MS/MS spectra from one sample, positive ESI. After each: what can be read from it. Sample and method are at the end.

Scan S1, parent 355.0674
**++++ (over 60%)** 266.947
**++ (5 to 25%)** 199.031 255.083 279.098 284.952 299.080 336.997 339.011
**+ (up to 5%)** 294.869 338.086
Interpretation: Reads as siloxane background ion. This scan alone may not settle the call. Confidence 0.93. It comes off at 0.1 min.

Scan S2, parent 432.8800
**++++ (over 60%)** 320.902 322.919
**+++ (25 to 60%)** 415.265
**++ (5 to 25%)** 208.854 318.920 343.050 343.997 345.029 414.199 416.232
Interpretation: Reads as inorganic or metal-containing ion. This scan alone may not settle the call. Confidence 0.78. It comes off at 0.2 min.

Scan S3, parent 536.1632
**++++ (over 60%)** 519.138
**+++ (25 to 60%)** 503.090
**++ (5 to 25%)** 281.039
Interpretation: Reads as siloxane background ion. This scan alone may not settle the call. Confidence 0.93. It comes off at 0.2 min.

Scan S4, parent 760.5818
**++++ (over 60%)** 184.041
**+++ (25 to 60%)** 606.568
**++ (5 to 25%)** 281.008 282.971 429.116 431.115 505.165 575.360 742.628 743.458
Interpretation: Best ion formula, uncertain: C42H83NO8P+. This scan alone may not settle the call. It comes off at 0.3 min.

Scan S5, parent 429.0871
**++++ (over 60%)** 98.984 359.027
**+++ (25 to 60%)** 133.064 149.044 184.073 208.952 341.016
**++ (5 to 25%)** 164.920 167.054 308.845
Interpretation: Reads as siloxane background ion. Confidence 0.95. It comes off at 0.3 min.

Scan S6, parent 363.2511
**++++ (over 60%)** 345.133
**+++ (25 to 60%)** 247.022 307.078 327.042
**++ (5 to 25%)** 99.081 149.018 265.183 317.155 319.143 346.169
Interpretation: Best ion formula, uncertain: C22H35O4+. This scan alone may not settle the call. Some main peaks are unassigned, so the spectrum may be mixed. It comes off at 0.4 min.

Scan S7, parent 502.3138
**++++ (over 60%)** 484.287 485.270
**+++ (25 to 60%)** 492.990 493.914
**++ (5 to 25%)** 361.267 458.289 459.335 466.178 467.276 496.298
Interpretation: Best ion formula, uncertain: C29H44NO6+. This scan alone may not settle the call. Some main peaks are unassigned, so the spectrum may be mixed. It comes off at 0.5 min.

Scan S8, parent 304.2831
**++++ (over 60%)** 304.283 [C17H38NO3+ (precursor)]
**++ (5 to 25%)** 122.081 [C4H12NO3+] 215.127 256.262 [C16H34NO+]
**+ (up to 5%)** 118.086 [C5H12NO2+] 232.037 286.106 286.142 286.178 286.273 [C17H36NO2+]
Interpretation: Composition C17H38NO3+; not identified further. Confidence 0.97. It comes off at 0.5 min.

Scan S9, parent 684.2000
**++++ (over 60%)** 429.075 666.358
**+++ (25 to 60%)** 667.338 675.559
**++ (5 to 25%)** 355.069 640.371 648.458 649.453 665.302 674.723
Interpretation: Reads as siloxane background ion. This scan alone may not settle the call. Confidence 0.93. It comes off at 0.5 min.

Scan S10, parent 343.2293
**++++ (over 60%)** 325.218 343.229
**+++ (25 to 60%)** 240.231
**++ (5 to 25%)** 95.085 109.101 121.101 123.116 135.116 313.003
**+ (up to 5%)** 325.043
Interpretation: Fragments with one fitting formula: 135.116 C10H15+, 123.116 C9H15+, 121.101 C9H13+, 109.101 C8H13+, 95.085 C7H11+. Formula candidates: C19H35O3S+ 0.10. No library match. It comes off at 0.6 min.

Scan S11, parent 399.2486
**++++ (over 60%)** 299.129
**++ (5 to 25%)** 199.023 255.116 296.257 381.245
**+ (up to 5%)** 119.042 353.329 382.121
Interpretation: Best ion formula, uncertain: C18H40O7P+. This scan alone may not settle the call. Some main peaks are unassigned, so the spectrum may be mixed. It comes off at 0.8 min.

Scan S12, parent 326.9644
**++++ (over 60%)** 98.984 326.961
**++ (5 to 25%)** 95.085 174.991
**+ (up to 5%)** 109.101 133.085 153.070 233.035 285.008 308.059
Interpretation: Fragments with one fitting formula: 109.101 C8H13+, 95.085 C7H11+. Formula: undetermined. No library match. It comes off at 0.8 min.

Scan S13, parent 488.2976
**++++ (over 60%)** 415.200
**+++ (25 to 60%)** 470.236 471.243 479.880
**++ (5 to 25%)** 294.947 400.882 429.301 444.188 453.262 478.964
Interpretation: Best ion formula, uncertain: C28H42NO6+. This scan alone may not settle the call. Some main peaks are unassigned, so the spectrum may be mixed. It comes off at 0.8 min.

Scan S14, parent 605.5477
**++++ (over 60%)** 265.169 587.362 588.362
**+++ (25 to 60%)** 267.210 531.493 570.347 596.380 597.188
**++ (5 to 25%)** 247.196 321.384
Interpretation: Composition C39H73O4+; not identified further. This scan alone may not settle the call. Some main peaks are unassigned, so the spectrum may be mixed. It comes off at 0.9 min.

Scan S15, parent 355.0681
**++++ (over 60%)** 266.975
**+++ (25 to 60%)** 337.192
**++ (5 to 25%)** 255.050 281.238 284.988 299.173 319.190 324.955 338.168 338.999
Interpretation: Reads as siloxane background ion. This scan alone may not settle the call. Confidence 0.93. It comes off at 1.2 min.

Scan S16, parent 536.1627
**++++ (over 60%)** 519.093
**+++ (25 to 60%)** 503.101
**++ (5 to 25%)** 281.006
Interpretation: Reads as siloxane background ion. This scan alone may not settle the call. Confidence 0.93. It comes off at 1.3 min.

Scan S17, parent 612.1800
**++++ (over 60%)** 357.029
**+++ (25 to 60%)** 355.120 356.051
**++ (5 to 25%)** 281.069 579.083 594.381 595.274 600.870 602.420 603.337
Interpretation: Reads as siloxane background ion. This scan alone may not settle the call. Confidence 0.93. It comes off at 1.4 min.

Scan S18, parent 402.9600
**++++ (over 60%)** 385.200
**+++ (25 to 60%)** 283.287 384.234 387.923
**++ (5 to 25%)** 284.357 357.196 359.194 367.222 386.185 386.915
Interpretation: Reads as inorganic or metal-containing ion. This scan alone may not settle the call. Confidence 0.51. It comes off at 1.4 min.

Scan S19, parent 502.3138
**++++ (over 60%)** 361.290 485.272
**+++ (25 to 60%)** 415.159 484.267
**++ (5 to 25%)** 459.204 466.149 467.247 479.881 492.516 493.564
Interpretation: Best ion formula, uncertain: C29H44NO6+. This scan alone may not settle the call. Some main peaks are unassigned, so the spectrum may be mixed. It comes off at 1.4 min.

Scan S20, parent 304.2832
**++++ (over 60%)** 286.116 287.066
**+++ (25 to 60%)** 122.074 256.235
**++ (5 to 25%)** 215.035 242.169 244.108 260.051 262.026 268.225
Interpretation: Composition C17H38NO3+; not identified further. This scan alone may not settle the call. Some main peaks are unassigned, so the spectrum may be mixed. It comes off at 1.5 min.

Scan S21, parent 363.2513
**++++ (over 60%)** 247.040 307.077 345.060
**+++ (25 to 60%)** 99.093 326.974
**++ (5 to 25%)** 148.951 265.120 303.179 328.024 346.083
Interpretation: Best ion formula, uncertain: C22H35O4+. This scan alone may not settle the call. Some main peaks are unassigned, so the spectrum may be mixed. It comes off at 1.5 min.

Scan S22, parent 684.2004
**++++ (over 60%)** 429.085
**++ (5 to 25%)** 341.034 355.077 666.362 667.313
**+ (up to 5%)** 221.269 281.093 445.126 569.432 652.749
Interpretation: Reads as siloxane background ion. This scan alone may not settle the call. Confidence 0.93. It comes off at 1.6 min.

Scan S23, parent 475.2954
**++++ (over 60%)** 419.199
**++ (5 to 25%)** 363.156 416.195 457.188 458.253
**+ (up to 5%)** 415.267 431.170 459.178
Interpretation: Best ion formula, uncertain: C28H44O4P+. This scan alone may not settle the call. Some main peaks are unassigned, so the spectrum may be mixed. It comes off at 1.6 min.

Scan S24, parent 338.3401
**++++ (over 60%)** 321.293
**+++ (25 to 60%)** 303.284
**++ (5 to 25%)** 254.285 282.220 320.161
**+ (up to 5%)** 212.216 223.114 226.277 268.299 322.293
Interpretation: Composition C22H44NO+; not identified further. This scan alone may not settle the call. Some main peaks are unassigned, so the spectrum may be mixed. It comes off at 1.6 min.

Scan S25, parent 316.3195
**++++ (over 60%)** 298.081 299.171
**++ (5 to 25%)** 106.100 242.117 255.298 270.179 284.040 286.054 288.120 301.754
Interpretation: Best ion formula, uncertain: C19H42NO2+. Some main peaks are unassigned, so the spectrum may be mixed. It comes off at 1.8 min.

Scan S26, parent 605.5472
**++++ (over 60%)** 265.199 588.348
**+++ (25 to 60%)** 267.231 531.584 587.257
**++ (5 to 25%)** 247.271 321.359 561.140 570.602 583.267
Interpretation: Composition C39H73O4+; not identified further. This scan alone may not settle the call. It comes off at 1.8 min.

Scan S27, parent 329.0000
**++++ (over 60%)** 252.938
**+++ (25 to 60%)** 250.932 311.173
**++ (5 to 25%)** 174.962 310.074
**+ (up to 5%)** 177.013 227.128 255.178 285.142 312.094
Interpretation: Reads as inorganic or metal-containing ion. This scan alone may not settle the call. Confidence 0.78. It comes off at 1.9 min.

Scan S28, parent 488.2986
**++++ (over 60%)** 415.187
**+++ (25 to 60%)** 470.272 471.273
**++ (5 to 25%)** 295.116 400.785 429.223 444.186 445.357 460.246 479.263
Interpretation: Best ion formula, uncertain: C28H42NO6+. This scan alone may not settle the call. Some main peaks are unassigned, so the spectrum may be mixed. It comes off at 1.9 min.

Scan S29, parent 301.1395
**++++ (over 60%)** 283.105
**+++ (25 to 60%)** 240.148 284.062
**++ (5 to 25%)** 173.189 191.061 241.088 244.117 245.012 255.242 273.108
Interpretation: Neutral losses: C2H4 to 273.108. Formula: undetermined. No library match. It comes off at 1.9 min.

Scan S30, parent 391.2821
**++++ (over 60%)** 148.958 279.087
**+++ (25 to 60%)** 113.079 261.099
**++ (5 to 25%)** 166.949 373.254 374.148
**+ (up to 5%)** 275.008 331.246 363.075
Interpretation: Best ion formula, uncertain: C24H39O4+. This scan alone may not settle the call. Some main peaks are unassigned, so the spectrum may be mixed. It comes off at 2.1 min.

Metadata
Source: Homo sapiens
Mass spectrometer: LTQ Orbitrap Velos
Preparation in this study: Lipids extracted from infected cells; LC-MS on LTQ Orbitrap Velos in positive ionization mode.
Material: cells
Strain: 2B4
Treatment: icSARS-CoV infection
Time: 36 h post-infection
Dose: MOI 5
Method: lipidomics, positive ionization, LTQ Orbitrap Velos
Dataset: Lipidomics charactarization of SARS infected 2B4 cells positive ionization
